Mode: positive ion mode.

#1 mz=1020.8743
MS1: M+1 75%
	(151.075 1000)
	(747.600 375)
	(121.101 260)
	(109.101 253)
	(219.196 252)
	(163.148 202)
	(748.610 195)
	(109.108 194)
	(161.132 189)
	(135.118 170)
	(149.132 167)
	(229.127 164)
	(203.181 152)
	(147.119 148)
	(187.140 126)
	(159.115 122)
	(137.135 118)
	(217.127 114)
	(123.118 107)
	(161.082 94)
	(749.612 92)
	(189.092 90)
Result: Low-mass fragments fit 135.118 C10H15+, 123.118 C9H15+. It comes off at 587 s. CE 20.

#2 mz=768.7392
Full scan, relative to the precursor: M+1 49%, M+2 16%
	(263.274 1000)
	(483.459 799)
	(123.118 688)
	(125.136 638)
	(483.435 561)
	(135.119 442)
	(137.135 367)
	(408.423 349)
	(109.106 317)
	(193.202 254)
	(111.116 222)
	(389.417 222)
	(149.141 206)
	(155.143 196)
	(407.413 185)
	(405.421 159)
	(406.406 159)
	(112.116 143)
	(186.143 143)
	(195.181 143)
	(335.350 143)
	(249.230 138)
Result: Low-mass fragments fit 149.141 C5H17N4O+, 123.118 C9H15+, 111.116 C8H15+. It comes off at 599 s. CE 20.

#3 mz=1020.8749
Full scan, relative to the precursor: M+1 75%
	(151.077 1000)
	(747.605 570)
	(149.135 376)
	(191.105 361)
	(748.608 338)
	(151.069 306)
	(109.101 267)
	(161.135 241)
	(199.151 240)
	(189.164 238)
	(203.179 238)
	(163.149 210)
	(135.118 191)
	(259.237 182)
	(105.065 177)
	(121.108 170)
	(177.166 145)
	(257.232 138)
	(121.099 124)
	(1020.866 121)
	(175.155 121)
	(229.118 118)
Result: Low-mass fragments fit 163.149 C12H19+, 135.118 C10H15+. It comes off at 586 s. CE 20.

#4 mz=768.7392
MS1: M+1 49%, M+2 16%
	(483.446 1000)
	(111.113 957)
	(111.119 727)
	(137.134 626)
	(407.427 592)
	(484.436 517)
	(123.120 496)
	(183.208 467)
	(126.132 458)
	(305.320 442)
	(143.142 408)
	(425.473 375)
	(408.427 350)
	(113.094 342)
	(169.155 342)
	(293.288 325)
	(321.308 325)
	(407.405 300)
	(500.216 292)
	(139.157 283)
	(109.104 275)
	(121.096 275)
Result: Low-mass fragments fit 137.134 C10H17+. It comes off at 599 s. CE 20.

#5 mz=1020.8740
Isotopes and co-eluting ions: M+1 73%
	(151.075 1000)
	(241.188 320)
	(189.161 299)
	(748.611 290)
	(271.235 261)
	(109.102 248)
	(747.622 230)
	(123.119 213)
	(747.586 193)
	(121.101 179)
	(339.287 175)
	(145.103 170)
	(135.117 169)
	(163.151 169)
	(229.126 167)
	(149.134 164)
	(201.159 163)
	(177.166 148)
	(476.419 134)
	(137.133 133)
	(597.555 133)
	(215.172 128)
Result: Low-mass fragments fit 137.133 C10H17+, 109.102 C8H13+. It comes off at 585 s. CE 20.

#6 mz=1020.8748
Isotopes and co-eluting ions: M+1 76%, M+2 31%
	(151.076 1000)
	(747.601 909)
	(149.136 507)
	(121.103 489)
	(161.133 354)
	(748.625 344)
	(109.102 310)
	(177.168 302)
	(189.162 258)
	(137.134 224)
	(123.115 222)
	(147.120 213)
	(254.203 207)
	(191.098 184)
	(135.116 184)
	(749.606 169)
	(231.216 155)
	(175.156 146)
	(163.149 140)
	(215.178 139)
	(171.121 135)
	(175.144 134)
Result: Low-mass fragments fit 163.149 C12H19+, 137.134 C10H17+, 121.103 C9H13+, 109.102 C8H13+. It comes off at 586 s. CE 20.

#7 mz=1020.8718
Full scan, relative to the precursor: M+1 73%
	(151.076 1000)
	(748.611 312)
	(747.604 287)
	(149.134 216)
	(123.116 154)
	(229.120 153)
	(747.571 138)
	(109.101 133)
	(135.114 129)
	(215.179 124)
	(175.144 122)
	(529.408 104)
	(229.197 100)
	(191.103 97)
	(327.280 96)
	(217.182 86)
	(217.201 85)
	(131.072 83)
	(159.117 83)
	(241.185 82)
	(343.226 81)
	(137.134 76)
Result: Low-mass fragments fit 149.134 C11H17+, 137.134 C10H17+. It comes off at 587 s. CE 20.

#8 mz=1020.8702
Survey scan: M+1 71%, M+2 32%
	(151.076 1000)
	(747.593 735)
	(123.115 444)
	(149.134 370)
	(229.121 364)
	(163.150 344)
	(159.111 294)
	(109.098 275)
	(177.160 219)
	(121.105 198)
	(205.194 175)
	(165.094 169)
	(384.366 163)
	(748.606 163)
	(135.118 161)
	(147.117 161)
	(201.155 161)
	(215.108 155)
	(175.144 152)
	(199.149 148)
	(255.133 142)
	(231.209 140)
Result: Low-mass fragments fit 149.134 C11H17+, 147.117 C11H15+, 135.118 C10H15+. It comes off at 589 s. CE 20.

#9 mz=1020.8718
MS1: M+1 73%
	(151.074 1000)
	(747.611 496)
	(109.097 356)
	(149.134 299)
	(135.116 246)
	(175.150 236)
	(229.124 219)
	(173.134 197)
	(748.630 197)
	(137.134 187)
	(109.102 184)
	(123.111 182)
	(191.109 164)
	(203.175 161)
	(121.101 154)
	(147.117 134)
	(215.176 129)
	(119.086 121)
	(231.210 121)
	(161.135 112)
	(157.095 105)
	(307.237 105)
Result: Low-mass fragments fit 147.117 C11H15+, 137.134 C10H17+, 109.102 C8H13+. It comes off at 587 s. CE 20.

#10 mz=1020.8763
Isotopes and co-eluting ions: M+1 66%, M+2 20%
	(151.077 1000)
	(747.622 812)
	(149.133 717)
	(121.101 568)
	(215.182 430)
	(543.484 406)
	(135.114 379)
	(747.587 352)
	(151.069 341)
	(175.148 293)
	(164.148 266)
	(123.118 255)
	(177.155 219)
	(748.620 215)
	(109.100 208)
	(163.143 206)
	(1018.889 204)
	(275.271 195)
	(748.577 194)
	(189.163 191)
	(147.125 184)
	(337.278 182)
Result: Low-mass fragments fit 147.125 C5H15N4O+, 123.118 C9H15+. It comes off at 590 s. CE 20.

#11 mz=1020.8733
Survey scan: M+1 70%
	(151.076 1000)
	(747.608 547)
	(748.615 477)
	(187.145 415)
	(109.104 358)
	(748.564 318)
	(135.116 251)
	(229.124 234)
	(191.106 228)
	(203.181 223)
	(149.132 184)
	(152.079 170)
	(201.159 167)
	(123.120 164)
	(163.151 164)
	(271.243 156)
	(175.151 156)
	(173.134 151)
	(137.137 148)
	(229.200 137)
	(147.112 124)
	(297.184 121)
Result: Not annotated. It comes off at 584 s. CE 20.

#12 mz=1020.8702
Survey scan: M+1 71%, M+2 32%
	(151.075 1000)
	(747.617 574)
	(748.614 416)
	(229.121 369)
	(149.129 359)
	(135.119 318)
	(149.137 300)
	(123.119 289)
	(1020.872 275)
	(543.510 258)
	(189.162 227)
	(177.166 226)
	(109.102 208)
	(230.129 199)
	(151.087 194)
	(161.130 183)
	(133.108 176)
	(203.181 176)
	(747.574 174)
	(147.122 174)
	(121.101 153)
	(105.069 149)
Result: Low-mass fragments fit 109.102 C8H13+. It comes off at 589 s. CE 20.

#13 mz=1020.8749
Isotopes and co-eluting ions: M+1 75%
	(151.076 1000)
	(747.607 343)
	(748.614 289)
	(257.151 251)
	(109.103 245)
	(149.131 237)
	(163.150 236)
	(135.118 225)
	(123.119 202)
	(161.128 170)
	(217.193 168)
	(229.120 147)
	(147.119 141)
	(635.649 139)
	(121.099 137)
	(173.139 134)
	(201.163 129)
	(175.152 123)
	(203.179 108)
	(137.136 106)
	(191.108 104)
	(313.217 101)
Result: Low-mass fragments fit 163.150 C12H19+, 135.118 C10H15+, 109.103 C8H13+. It comes off at 585 s. CE 20.

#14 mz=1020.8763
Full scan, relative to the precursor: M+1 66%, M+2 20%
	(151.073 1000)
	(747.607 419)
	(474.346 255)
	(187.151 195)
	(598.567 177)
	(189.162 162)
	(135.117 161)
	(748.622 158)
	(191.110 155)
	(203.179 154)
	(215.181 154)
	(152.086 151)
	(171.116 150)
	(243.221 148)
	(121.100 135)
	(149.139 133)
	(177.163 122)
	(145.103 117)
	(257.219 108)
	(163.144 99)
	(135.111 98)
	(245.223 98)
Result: Low-mass fragments fit 149.139 C5H17N4O+, 135.117 C10H15+. It comes off at 589 s. CE 20.

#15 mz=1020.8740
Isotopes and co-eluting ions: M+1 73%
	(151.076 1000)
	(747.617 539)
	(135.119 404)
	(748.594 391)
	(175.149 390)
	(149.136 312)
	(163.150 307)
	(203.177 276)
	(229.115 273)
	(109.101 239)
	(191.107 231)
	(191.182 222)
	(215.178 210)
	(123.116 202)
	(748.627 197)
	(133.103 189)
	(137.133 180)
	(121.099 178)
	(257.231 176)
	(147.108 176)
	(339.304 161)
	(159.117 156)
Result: Low-mass fragments fit 163.150 C12H19+, 137.133 C10H17+. It comes off at 585 s. CE 20.

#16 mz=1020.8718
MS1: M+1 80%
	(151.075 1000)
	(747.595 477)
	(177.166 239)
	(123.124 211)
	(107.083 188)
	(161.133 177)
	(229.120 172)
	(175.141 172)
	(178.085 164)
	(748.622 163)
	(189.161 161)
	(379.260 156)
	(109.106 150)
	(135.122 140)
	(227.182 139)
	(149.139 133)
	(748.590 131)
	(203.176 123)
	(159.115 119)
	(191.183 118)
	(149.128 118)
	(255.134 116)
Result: Low-mass fragments fit 161.133 C12H17+, 149.139 C5H17N4O+. It comes off at 588 s. CE 20.

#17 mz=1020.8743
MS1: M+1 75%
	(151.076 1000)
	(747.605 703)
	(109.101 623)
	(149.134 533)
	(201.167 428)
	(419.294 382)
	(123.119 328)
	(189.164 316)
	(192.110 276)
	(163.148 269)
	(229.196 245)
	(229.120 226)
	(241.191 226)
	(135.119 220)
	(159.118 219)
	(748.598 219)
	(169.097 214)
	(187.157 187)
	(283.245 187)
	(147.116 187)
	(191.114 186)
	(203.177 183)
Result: Low-mass fragments fit 149.134 C11H17+. It comes off at 587 s. CE 20.

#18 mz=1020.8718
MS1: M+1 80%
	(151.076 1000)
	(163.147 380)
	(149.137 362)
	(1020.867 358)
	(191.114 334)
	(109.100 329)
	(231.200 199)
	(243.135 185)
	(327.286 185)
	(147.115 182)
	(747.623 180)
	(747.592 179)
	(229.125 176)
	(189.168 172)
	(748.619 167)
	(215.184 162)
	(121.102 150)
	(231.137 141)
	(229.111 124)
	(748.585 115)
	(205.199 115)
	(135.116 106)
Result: Low-mass fragments fit 121.102 C9H13+. It comes off at 588 s. CE 20.

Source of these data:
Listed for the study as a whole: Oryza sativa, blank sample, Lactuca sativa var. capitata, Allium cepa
Instrument: Waters Xevo G2 Q-Tof
Sample: cultivar: Yanagawarisou; tissue: leaf, stem; organism: Arctium lappa; growth med: soil (promix and vermiculite)
Data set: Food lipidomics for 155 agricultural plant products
